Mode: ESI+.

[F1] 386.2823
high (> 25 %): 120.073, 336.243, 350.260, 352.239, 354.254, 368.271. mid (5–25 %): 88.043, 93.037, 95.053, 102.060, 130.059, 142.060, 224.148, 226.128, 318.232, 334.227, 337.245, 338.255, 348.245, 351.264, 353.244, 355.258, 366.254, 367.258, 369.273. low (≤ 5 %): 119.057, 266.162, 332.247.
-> Losses from the precursor: H2O to 368.271, CH4O to 354.254, 2 H2O to 350.260. Formula candidates: C23H36N3O2+ (73% of fragment height). Top candidate: [M+H]+ of C23H35N3O2. Assuming C23H36N3O2+: assigned ions: 368.271 C23H34N3O+, 354.254 C22H32N3O+, 352.239 C22H30N3O+, 350.260 C23H32N3+, 336.243 C22H30N3+, 334.227 C22H28N3+, 142.060 C5H8N3O2+. Retention time: 165 s.

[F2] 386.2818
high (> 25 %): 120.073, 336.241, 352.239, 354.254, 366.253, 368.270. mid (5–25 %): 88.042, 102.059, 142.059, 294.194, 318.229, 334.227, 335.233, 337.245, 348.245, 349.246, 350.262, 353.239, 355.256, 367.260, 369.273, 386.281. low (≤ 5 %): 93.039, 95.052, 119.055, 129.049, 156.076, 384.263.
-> Losses from the precursor: H2O to 368.270, CH4O to 354.254, 2 H2O to 350.262. Formula candidates: C23H36N3O2+ (68% of fragment height). Top candidate: [M+H]+ of C23H35N3O2. Assuming C23H36N3O2+: assigned ions: 368.270 C23H34N3O+, 354.254 C22H32N3O+, 352.239 C22H30N3O+, 350.262 C23H32N3+, 336.241 C22H30N3+, 334.227 C22H28N3+, 156.076 C6H10N3O2+, 142.059 C5H8N3O2+. Retention time: 172 s.

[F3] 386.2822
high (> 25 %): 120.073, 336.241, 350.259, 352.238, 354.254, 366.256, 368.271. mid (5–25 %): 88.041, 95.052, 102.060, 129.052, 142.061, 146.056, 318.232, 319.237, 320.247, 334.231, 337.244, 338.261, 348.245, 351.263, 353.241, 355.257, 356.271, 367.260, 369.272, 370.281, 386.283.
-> Losses from the precursor: H2O to 368.271, CH2O to 356.271, CH4O to 354.254, 2 H2O to 350.259. Formula candidates: C23H36N3O2+ (74% of fragment height). Top candidate: [M+H]+ of C23H35N3O2. Assuming C23H36N3O2+: fragment formulas: 368.271 C23H34N3O+, 356.271 C22H34N3O+, 354.254 C22H32N3O+, 352.238 C22H30N3O+, 350.259 C23H32N3+, 338.261 C22H32N3+, 336.241 C22H30N3+, 334.231 C22H28N3+, 142.061 C5H8N3O2+, 88.041 C3H6NO2+. Retention time: 167 s.

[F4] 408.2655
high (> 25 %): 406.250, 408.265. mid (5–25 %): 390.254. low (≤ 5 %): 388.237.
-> Losses from the precursor: H2O to 390.254. Formula candidates: C25H34N3O2+ (95% of fragment height). Top candidate: [M+H]+ of C25H33N3O2. Retention time: 173 s.

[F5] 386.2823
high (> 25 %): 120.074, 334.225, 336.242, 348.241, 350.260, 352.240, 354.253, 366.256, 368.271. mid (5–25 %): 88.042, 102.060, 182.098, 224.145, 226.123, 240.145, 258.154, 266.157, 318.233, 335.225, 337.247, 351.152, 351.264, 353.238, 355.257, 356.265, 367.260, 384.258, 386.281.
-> Losses from the precursor: H2O to 368.271, CH4O to 354.253, 2 H2O to 350.260. Formula candidates: C23H36N3O2+ (78% of fragment height). Top candidate: [M+H]+ of C23H35N3O2. Assuming C23H36N3O2+: peaks explained: 368.271 C23H34N3O+, 354.253 C22H32N3O+, 352.240 C22H30N3O+, 350.260 C23H32N3+, 336.242 C22H30N3+, 334.225 C22H28N3+, 226.123 C15H16NO+, 224.145 C16H18N+, 182.098 C13H12N+. Retention time: 169 s.

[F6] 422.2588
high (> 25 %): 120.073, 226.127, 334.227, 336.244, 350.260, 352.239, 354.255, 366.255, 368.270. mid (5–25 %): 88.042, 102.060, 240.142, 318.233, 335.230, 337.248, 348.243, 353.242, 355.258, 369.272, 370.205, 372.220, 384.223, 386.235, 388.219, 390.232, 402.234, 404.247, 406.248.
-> Losses from the precursor: H2O to 404.247, CH4O to 390.232, 2 H2O to 386.235. Retention time: 161 s.

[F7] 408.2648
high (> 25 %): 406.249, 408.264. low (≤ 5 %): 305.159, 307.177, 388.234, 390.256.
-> No annotation. Retention time: 162 s.

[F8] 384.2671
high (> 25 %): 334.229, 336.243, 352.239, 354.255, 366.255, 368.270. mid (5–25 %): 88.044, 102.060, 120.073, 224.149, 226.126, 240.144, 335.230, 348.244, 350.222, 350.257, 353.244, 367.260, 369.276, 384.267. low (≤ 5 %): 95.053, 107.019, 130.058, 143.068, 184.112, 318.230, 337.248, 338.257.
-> Losses from the precursor: H2O to 366.255, CH2O to 354.255, CH4O to 352.239, 2 H2O to 348.244. Formula candidates: C21H39NO3P+ (75% of fragment height). Retention time: 161 s.

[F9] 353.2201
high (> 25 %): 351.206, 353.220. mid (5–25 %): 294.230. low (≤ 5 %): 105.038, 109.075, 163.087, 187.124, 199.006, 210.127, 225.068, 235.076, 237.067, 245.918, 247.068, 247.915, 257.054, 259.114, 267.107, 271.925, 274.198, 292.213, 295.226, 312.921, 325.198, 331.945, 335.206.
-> Formula candidates: C17H29N4O4+ (46% of fragment height). Retention time: 169 s.

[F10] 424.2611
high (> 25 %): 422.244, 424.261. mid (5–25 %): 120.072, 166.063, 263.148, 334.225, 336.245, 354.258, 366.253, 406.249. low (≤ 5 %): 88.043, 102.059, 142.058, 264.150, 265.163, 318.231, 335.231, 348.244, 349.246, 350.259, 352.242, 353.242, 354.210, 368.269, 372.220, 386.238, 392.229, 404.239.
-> Losses from the precursor: H2O to 406.249. Formula candidates: C22H38N3O3S+ (87% of fragment height). Retention time: 167 s.

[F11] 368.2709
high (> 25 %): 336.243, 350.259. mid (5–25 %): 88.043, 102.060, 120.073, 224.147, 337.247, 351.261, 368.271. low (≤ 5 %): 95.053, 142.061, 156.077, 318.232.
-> Losses from the precursor: H2O to 350.259, CH4O to 336.243. Retention time: 175 s.

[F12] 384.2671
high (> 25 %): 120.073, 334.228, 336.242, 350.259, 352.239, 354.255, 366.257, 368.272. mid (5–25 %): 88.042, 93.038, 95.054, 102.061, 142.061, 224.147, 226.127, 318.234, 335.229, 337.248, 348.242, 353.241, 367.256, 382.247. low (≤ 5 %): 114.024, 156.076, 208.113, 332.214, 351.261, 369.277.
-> Losses from the precursor: H2O to 366.257, CH2O to 354.255, CH4O to 352.239. Retention time: 174 s.

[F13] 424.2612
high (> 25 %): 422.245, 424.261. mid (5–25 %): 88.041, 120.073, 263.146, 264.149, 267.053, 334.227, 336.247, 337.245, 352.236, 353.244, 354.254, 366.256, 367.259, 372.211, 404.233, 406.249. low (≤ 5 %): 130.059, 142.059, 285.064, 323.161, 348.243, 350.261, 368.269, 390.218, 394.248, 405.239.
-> Formula candidates: C25H34N3O3+ (87% of fragment height). Top candidate: [M+H]+ of C25H33N3O3. Assuming C25H34N3O3+: fragment formulas: 406.249 C25H32N3O2+, 394.248 C24H32N3O2+, 390.218 C24H28N3O2+, 372.211 C24H26N3O+, 368.269 C23H34N3O+, 366.256 C23H32N3O+, 354.254 C22H32N3O+, 353.244 C24H33O2+, 352.236 C22H30N3O+, 350.261 C23H32N3+, 348.243 C23H30N3+, 334.227 C22H28N3+, 323.161 C21H23O3+, 264.149 C17H18N3+, 263.146 C19H19O+, 142.059 C5H8N3O2+. Retention time: 169 s.

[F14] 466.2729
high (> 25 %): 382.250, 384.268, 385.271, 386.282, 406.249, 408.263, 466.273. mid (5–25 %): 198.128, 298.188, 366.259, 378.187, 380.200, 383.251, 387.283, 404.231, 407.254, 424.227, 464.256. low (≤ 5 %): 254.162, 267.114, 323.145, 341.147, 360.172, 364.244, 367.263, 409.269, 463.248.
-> Losses from the precursor: C2H4O2 to 406.249. Formula candidates: C27H36N3O4+ (97% of fragment height). Retention time: 164 s.

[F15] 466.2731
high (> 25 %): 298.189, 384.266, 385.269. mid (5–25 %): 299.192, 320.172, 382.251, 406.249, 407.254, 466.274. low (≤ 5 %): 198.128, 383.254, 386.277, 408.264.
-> Losses from the precursor: C2H4O2 to 406.249. Formula candidates: C27H36N3O4+ (92% of fragment height); C25H41NO5P+ (98% of fragment height). Retention time: 168 s.

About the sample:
Sample origin: Cyanobacteria
MS platform: maXis
Study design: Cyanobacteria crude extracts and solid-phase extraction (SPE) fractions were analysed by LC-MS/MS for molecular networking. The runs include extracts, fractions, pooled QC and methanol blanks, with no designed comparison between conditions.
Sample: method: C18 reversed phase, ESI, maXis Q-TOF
Study: Cyanobacteria extracts and fractions - LC-MSMS
MassIVE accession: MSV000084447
